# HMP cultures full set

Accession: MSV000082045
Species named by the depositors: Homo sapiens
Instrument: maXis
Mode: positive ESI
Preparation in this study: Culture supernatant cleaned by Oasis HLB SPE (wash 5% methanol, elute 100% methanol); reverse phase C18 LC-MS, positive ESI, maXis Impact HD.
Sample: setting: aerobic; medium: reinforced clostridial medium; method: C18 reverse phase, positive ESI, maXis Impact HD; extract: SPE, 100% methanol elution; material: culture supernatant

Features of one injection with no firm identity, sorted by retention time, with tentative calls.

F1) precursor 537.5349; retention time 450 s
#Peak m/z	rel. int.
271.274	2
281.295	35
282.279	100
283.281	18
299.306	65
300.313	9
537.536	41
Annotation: Tentatively N-[2-(hexadecanoylamino)ethyl]hexadecanamide, CCCCCCCCCCCCCCCC(=O)NCCNC(=O)CCCCCCCCCCCCCCC or a related isomer (C34H68N2O2, [M+H]+). Likely class: Fatty Acyls.
Peak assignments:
- m/z 281.295 C18H37N2+
- m/z 282.279 C18H36NO+
- m/z 299.306 C18H39N2O+
- m/z 537.536 C34H69N2O2+ (precursor)
Candidates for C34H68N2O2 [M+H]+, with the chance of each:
- N-[2-(hexadecanoylamino)ethyl]hexadecanamide, CCCCCCCCCCCCCCCC(=O)NCCNC(=O)CCCCCCCCCCCCCCC, p=68%
- other, p=32%

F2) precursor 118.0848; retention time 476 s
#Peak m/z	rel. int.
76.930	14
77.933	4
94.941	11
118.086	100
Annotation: Best ion formula, uncertain: C5H12NO2+.

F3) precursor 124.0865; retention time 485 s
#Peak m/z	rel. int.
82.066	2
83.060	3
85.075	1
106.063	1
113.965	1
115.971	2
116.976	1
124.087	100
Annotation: The ion is C6H10N3+.

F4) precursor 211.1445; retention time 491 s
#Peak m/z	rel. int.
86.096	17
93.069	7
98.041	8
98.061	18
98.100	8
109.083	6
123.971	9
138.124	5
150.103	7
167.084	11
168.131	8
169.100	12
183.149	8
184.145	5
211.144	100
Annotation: C11H19N2O2+; most likely C11H18N2O2 as [M+H]+. No structure assigned.

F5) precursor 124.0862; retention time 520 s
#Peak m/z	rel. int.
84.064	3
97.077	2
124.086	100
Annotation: Best ion formula, uncertain: C6H10N3+. This scan alone may not settle the call.

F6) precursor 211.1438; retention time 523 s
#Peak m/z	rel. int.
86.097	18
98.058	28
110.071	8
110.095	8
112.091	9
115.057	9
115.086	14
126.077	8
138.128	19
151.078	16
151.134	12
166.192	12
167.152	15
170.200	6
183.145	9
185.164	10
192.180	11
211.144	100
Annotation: C11H19N2O2+; most likely C11H18N2O2 as [M+H]+. No structure assigned.

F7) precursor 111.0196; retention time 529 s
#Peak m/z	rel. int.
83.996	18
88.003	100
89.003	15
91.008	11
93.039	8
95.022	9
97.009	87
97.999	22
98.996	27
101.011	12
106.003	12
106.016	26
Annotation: Best ion formula, uncertain: C2H8O3P+. This scan alone may not settle the call. Much of the strong signal is not assigned to this ion.

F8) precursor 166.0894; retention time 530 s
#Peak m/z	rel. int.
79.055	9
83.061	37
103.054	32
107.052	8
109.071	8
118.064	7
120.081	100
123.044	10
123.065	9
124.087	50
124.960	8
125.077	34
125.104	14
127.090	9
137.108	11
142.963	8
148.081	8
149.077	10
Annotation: No formula scored well. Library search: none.

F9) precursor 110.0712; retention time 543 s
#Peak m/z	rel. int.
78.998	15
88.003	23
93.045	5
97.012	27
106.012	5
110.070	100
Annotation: C5H8N3+; most likely C5H7N3 as [M+H]+. No structure assigned.

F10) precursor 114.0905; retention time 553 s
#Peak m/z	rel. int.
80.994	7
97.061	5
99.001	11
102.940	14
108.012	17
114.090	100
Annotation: Best ion formula, uncertain: C6H12NO+. This scan alone may not settle the call.

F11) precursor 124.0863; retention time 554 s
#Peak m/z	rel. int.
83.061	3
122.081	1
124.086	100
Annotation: The ion is C6H10N3+. This scan alone may not settle the call.
Peak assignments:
- m/z 83.061 C4H7N2+ (C2H3N lost)

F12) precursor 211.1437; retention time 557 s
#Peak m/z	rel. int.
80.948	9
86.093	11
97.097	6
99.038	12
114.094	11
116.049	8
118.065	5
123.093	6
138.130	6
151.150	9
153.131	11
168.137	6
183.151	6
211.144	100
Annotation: Best ion formula, uncertain: C11H19N2O2+.

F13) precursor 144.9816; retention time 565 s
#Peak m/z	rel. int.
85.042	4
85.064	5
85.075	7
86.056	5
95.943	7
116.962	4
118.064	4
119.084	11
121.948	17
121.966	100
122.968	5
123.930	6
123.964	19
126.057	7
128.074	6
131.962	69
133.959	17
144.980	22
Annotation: Likely inorganic or metal-containing ion.

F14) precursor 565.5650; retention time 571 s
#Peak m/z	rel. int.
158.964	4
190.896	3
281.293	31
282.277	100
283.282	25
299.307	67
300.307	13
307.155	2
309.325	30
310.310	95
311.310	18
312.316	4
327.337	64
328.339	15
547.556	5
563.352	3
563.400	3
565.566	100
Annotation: Likely N-[2-(hexadecanoylamino)ethyl]octadecanamide, CCCCCCCCCCCCCCCCCC(=O)NCCNC(=O)CCCCCCCCCCCCCCC or a close isomer (C36H72N2O2, [M+H]+).
Peak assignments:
- m/z 281.293 C18H37N2+
- m/z 282.277 C18H36NO+
- m/z 309.325 C20H41N2+
- m/z 310.310 C20H40NO+
- m/z 327.337 C20H43N2O+
- m/z 547.556 C36H71N2O+ (H2O lost)
- m/z 565.566 C36H73N2O2+ (precursor)
Candidates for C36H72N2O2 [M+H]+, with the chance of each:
- N-[2-(hexadecanoylamino)ethyl]octadecanamide, CCCCCCCCCCCCCCCCCC(=O)NCCNC(=O)CCCCCCCCCCCCCCC, p=72%
- other, p=28%

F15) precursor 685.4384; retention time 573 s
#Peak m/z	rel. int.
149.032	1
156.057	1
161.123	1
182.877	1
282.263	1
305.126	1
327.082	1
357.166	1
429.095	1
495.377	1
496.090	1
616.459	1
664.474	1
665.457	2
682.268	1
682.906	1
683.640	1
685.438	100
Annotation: Best ion formula, uncertain: C42H63NaO4P+. This scan alone may not settle the call.

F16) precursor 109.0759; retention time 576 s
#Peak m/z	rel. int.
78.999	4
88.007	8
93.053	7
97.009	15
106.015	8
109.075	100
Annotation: C6H9N2+; most likely C6H8N2 as [M+H]+. No structure assigned.

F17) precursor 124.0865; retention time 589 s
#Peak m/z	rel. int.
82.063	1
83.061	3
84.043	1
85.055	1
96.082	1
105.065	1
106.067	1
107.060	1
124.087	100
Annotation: The ion is C6H10N3+. This scan alone may not settle the call.

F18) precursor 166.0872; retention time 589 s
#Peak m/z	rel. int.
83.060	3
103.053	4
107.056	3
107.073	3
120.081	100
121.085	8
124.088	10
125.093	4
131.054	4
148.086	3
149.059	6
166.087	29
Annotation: [M+H]+ of C9H11NO2, probably Phenylalanine, NC(Cc1ccccc1)C(=O)O. This scan alone may not settle the call.
Peak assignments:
- m/z 149.059 C9H9O2+ (NH3 lost)
- m/z 166.087 C9H12NO2+ (precursor)
Candidates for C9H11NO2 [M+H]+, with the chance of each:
- Phenylalanine, NC(Cc1ccccc1)C(=O)O, p=76%
- other, p=24%

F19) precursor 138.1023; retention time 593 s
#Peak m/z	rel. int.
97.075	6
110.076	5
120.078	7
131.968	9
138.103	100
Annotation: Best ion formula, uncertain: C7H12N3+.

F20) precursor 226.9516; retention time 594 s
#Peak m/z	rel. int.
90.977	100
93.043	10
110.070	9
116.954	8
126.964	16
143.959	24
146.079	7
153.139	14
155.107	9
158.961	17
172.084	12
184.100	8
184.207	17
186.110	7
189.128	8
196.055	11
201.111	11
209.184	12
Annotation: Best ion formula, uncertain: C5H7O4S3+. This scan alone may not settle the call. Much of the strong signal is not assigned to this ion.

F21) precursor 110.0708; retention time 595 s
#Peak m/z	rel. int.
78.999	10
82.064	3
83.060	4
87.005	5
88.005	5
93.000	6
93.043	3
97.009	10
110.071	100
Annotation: The ion is C5H8N3+. This scan alone may not settle the call.

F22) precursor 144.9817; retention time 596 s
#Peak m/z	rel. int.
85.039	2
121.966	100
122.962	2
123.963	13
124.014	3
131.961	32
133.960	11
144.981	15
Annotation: Likely inorganic or metal-containing ion.

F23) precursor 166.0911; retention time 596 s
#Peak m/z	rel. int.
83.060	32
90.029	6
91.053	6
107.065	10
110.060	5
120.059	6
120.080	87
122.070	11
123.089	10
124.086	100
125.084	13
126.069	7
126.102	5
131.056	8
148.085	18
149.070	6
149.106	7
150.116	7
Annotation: No formula scored well. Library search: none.

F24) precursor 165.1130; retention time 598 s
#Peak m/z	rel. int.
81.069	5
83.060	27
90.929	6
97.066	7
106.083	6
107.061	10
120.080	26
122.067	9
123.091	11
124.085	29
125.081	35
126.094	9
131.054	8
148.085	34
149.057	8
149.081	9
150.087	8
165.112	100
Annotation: Best ion formula, uncertain: C8H13N4+.

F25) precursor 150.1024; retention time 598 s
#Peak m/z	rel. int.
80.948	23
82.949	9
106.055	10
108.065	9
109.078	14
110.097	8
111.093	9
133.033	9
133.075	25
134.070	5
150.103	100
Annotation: Best ion formula, uncertain: C8H12N3+.
